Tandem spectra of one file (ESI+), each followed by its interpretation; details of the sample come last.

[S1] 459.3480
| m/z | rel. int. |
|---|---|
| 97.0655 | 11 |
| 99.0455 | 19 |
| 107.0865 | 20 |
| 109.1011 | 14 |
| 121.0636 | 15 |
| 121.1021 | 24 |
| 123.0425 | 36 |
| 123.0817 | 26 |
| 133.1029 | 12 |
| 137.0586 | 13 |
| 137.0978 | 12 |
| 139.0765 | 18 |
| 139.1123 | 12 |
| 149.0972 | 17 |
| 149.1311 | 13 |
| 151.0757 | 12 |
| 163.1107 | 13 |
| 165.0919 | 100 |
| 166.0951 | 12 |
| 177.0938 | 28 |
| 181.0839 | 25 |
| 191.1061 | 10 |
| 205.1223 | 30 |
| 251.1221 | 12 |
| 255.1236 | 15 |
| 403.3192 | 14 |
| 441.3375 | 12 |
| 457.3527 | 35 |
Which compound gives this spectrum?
Best ion formula, uncertain: C29H47O4+. Confidence 0.80. Elutes at 8.5 min.
Assigned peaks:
97.0655: C6H9O+
99.0455: C5H7O2+
107.0865: C8H11+
109.1011: C8H13+
121.1021: C9H13+
133.1029: C10H13+
137.0978: C9H13O+
139.0765: C8H11O2+
139.1123: C9H15O+
149.0972: C10H13O+
151.0757: C9H11O2+
165.0919: C10H13O2+
191.1061: C12H15O2+
205.1223: C13H17O2+
403.3192: C26H43O3+ (loss of C3H4O)
441.3375: C29H45O3+ (loss of H2O)

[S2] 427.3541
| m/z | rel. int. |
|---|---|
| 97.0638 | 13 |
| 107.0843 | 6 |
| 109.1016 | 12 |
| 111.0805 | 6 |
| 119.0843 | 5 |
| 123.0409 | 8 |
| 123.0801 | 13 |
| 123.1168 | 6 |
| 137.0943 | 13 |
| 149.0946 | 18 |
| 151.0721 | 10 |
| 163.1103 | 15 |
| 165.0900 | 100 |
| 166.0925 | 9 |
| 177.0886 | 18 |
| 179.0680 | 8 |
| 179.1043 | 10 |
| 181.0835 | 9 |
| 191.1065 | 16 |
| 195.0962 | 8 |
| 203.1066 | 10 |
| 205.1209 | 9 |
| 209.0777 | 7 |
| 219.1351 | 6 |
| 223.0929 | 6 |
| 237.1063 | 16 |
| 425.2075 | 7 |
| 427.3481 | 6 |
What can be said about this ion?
Best ion formula, uncertain: C29H47O2+. This scan alone may not settle the call. Elutes at 8.7 min.

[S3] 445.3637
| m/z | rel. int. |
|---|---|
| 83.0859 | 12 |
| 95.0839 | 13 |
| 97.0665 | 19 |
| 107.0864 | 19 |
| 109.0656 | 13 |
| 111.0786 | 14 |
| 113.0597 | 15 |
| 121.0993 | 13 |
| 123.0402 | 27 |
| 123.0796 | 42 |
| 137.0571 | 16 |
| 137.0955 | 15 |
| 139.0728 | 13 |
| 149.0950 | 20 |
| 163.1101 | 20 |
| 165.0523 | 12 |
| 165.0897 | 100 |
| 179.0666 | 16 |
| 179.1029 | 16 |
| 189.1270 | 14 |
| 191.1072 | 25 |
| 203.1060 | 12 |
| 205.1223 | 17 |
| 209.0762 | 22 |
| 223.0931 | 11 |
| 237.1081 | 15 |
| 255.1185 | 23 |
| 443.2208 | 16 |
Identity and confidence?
Fragments with one fitting formula: 107.0864 C8H11+, 97.0665 C6H9O+, 83.0859 C6H11+. Elutes at 8.7 min.

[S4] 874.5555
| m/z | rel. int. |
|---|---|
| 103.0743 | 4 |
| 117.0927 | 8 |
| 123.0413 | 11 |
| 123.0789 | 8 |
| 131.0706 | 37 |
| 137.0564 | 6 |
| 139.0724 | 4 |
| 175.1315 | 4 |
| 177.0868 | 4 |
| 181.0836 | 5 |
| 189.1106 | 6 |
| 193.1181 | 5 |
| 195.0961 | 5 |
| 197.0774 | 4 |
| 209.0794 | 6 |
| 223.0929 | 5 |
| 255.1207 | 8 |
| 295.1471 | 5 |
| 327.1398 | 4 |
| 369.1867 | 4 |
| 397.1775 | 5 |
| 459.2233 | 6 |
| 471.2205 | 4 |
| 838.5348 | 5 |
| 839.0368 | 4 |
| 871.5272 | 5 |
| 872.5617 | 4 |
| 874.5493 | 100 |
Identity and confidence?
Neutral losses: 2 H2O to 838.5348. Fragments with one fitting formula: 117.0927 C6H13O2+. Elutes at 9.0 min.

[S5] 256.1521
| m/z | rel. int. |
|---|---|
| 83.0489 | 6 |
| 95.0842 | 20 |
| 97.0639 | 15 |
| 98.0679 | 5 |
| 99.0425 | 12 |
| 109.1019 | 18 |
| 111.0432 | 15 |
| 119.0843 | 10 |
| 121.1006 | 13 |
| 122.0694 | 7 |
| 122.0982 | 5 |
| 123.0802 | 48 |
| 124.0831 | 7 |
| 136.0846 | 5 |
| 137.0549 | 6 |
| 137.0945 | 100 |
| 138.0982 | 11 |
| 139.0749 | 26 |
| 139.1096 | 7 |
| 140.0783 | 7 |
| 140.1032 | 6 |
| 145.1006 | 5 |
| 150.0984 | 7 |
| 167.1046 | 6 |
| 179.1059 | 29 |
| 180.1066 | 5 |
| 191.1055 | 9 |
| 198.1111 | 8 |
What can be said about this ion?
No annotation. Elutes at 9.4 min.

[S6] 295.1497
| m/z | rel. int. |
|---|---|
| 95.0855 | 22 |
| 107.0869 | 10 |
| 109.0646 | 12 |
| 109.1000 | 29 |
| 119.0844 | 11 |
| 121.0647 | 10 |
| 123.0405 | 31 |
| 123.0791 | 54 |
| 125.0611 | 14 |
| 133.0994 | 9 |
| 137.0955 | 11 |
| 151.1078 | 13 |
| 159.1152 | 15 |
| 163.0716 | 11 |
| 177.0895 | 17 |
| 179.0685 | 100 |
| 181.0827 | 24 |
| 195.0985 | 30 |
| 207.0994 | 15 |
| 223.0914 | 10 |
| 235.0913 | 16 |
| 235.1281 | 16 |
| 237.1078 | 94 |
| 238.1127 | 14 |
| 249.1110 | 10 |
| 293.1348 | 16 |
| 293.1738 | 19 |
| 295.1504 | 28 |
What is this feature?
Neutral losses: C2H4O2 to 235.1281. Fragments with one fitting formula: 125.0611 C7H9O2+, 107.0869 C8H11+. Elutes at 9.6 min.

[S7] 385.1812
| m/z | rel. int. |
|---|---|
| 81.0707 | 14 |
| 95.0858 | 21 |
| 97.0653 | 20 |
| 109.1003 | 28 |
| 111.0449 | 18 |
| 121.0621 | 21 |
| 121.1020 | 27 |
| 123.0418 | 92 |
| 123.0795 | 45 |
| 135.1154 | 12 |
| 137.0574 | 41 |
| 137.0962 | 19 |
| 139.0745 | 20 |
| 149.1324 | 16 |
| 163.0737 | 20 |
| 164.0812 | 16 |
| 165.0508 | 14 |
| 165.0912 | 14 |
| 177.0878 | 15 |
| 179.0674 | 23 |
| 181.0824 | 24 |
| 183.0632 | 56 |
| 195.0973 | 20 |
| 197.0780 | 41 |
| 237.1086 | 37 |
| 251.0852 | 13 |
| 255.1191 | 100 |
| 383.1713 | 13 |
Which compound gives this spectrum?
Fragments with one fitting formula: 121.1020 C9H13+, 95.0858 C7H11+, 81.0707 C6H9+. Elutes at 10.0 min.

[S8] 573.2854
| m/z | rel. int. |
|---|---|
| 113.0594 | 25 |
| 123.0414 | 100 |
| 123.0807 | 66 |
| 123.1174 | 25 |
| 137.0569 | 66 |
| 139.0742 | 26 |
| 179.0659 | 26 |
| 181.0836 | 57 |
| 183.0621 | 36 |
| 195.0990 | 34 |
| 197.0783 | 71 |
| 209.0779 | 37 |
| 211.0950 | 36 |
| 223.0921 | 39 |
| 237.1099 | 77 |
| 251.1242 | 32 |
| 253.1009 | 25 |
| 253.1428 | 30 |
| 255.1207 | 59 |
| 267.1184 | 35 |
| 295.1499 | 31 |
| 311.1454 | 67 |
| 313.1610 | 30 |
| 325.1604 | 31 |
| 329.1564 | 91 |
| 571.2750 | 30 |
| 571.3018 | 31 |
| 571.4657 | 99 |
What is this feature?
Fragments with one fitting formula: 123.1174 C9H15+. Elutes at 10.0 min.

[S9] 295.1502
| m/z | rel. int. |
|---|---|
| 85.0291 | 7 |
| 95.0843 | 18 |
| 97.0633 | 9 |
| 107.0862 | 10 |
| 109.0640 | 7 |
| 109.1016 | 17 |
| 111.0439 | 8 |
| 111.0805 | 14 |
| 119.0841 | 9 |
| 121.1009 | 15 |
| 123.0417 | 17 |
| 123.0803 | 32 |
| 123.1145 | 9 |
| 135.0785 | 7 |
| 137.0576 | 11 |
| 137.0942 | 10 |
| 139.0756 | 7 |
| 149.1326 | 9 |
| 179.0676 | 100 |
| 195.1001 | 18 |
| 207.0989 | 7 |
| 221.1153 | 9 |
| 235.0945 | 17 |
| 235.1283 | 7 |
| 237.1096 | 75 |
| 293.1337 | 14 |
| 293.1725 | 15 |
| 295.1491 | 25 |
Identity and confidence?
Best ion formula, uncertain: C14H24NaO5+. This scan alone may not settle the call. Confidence 0.64. Elutes at 10.1 min.
Assigned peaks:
85.0291: C4H5O2+
97.0633: C4H10NaO+
107.0862: C8H11+
109.1016: C8H13+
111.0439: C6H7O2+
111.0805: C7H11O+
121.1009: C9H13+
123.0417: C5H8NaO2+
135.0785: C7H12NaO+
137.0942: C7H14NaO+
139.0756: C8H11O2+
149.1326: C11H17+
179.0676: C8H12NaO3+
195.1001: C9H16NaO3+
207.0989: C10H16NaO3+ (loss of C4H8O2)
221.1153: C11H18NaO3+ (loss of C3H6O2)
235.0945: C11H16NaO4+ (loss of C3H8O)
237.1096: C11H18NaO4+ (loss of C3H6O)
295.1491: C14H24NaO5+ (precursor)

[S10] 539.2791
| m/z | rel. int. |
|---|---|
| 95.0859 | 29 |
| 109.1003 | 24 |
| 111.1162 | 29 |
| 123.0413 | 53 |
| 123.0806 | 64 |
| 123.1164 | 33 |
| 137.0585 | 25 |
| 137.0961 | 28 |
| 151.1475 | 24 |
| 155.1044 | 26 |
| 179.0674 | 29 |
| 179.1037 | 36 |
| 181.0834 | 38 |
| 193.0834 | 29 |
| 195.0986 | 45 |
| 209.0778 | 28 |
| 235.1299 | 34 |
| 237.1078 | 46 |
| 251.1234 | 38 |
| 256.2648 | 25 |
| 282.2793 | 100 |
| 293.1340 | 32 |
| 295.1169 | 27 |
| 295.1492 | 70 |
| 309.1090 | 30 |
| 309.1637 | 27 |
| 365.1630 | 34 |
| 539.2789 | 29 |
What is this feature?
Tentative formulas, best first: C27H43N2O7S+, score 0.14. Fragments with one fitting formula: 111.1162 C8H15+, 95.0859 C7H11+. Elutes at 10.2 min.

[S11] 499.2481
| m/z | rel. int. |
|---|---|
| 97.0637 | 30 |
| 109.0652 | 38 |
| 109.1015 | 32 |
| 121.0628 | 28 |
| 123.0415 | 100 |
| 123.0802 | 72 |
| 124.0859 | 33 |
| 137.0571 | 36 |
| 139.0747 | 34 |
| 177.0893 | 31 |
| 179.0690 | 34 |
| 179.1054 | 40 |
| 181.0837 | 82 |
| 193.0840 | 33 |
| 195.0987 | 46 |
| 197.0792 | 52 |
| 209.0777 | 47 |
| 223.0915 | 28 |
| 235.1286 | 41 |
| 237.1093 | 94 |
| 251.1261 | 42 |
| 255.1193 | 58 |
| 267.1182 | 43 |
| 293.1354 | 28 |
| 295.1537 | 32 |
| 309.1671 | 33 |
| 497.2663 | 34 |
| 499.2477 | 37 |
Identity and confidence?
Fragments with one fitting formula: 109.1015 C8H13+. Elutes at 10.2 min.

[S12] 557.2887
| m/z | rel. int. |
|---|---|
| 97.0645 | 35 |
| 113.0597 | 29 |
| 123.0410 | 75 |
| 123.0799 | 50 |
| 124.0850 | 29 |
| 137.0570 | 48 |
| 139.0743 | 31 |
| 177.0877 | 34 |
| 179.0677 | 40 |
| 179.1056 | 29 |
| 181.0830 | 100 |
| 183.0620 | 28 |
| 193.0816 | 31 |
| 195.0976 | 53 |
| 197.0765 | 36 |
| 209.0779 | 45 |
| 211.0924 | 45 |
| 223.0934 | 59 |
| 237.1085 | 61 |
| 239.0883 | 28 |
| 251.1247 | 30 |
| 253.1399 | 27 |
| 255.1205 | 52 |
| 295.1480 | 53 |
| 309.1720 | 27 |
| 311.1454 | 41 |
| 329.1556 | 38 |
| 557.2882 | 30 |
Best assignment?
Unassigned. Elutes at 10.2 min.

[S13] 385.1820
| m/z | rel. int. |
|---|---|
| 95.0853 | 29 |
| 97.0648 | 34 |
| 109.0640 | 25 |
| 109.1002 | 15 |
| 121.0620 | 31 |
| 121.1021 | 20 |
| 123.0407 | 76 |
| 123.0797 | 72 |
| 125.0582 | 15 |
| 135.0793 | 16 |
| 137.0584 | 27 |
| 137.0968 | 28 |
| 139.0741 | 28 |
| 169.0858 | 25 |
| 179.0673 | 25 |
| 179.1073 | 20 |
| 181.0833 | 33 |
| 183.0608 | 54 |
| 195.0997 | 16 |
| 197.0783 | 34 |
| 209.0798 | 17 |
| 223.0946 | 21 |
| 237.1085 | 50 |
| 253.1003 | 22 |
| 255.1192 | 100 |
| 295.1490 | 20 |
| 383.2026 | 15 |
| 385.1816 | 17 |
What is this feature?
Fragments with one fitting formula: 121.1021 C9H13+. Elutes at 10.5 min.

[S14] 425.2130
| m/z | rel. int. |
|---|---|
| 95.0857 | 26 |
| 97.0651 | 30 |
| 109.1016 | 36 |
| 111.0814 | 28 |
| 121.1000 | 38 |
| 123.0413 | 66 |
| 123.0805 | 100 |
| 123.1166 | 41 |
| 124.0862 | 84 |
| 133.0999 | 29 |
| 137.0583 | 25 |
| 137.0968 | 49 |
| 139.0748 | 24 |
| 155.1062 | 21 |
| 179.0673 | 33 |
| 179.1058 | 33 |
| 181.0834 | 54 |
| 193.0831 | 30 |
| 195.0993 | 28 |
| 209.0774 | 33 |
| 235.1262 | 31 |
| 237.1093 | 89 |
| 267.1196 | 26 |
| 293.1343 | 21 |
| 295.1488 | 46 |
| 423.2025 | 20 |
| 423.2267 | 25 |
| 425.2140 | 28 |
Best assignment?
Fragments with one fitting formula: 109.1016 C8H13+, 95.0857 C7H11+. Elutes at 10.6 min.

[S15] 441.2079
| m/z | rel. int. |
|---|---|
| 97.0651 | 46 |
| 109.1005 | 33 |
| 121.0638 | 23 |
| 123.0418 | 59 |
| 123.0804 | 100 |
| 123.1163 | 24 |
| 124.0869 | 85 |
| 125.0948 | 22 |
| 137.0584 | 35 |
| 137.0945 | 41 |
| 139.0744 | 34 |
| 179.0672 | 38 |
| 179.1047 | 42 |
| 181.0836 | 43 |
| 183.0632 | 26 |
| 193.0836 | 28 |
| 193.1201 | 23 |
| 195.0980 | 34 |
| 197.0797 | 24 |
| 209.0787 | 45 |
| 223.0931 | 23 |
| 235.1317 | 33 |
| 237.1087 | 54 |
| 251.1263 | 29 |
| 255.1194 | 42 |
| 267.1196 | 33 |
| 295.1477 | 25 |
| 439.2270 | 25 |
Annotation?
Best ion formula, uncertain: C20H34NaO9+. This scan alone may not settle the call. Confidence 0.60. Elutes at 10.6 min.
Assigned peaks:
97.0651: C6H9O+
123.0418: C5H8NaO2+
123.1163: C9H15+
125.0948: C6H14NaO+
137.0945: C7H14NaO+
179.0672: C8H12NaO3+
179.1047: C9H16NaO2+
181.0836: C8H14NaO3+
183.0632: C7H12NaO4+
193.0836: C9H14NaO3+
193.1201: C10H18NaO2+
197.0797: C8H14NaO4+
209.0787: C9H14NaO4+
223.0931: C10H16NaO4+
237.1087: C11H18NaO4+
255.1194: C11H20NaO5+
267.1196: C12H20NaO5+

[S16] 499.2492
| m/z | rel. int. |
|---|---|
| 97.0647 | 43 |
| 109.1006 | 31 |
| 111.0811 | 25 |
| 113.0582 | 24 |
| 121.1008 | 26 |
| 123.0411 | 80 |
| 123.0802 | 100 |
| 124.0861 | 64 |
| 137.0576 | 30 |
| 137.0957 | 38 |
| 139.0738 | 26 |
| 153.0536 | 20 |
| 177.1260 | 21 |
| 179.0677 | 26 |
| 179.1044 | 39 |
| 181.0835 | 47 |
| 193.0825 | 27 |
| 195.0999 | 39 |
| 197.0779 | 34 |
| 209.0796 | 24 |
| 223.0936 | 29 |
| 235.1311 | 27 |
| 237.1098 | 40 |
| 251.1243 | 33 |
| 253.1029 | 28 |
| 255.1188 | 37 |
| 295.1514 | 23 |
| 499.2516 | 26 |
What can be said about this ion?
Best ion formula, uncertain: C23H40NaO10+. Confidence 0.56. Elutes at 10.7 min.
Assigned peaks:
97.0647: C6H9O+
111.0811: C7H11O+
113.0582: C4H10NaO2+
121.1008: C9H13+
123.0411: C5H8NaO2+
137.0957: C9H13O+
139.0738: C6H12NaO2+
153.0536: C6H10NaO3+
177.1260: C10H18NaO+
179.0677: C8H12NaO3+
179.1044: C9H16NaO2+
181.0835: C8H14NaO3+
193.0825: C9H14NaO3+
195.0999: C9H16NaO3+
197.0779: C8H14NaO4+
223.0936: C10H16NaO4+
235.1311: C12H20NaO3+
237.1098: C11H18NaO4+
251.1243: C12H20NaO4+
253.1029: C20H13+
295.1514: C14H24NaO5+
499.2516: C23H40NaO10+ (precursor)

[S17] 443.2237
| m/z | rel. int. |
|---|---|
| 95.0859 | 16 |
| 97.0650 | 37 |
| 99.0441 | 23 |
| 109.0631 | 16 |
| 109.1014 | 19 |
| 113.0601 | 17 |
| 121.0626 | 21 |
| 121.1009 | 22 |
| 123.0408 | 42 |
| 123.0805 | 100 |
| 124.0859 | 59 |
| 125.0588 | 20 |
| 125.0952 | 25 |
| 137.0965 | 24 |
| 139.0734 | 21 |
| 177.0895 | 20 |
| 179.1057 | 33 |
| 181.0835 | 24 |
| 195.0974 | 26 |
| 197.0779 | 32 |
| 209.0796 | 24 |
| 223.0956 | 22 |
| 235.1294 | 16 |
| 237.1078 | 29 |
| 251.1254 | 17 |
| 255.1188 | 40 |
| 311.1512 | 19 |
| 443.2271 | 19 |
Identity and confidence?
Fragments with one fitting formula: 109.1014 C8H13+, 95.0859 C7H11+. Elutes at 10.8 min.

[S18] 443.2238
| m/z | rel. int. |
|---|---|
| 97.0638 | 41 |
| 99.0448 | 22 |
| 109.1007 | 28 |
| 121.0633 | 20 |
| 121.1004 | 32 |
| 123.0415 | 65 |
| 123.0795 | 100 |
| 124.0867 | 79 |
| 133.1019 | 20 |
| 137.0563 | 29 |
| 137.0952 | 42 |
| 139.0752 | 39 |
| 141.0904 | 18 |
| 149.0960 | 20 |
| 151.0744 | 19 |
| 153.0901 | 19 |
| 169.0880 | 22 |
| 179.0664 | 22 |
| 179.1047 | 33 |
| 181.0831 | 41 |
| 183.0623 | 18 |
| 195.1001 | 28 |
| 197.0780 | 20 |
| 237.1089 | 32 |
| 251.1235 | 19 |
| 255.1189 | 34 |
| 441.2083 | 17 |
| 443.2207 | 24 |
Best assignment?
Fragments with one fitting formula: 133.1019 C10H13+. Elutes at 10.9 min.

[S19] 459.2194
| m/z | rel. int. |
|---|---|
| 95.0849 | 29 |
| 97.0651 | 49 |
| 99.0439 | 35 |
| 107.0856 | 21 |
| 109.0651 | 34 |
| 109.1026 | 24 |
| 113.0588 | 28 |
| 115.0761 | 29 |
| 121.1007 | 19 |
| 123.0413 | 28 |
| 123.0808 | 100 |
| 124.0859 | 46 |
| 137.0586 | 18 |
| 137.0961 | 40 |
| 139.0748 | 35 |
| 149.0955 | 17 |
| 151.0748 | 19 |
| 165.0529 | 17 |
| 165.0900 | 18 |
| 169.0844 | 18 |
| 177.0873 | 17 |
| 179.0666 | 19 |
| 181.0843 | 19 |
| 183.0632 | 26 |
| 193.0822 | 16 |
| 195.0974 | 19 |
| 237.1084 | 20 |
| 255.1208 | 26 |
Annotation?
Fragments with one fitting formula: 109.1026 C8H13+. Elutes at 10.9 min.

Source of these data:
Sample origin: Homo sapiens
MS platform: maXis
Study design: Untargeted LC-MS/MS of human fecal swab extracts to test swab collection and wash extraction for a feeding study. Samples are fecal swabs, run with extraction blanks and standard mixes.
Material: feces (swab extract)
Method: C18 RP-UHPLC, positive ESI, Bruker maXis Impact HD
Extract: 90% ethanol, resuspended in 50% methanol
Title: feeding study
Repository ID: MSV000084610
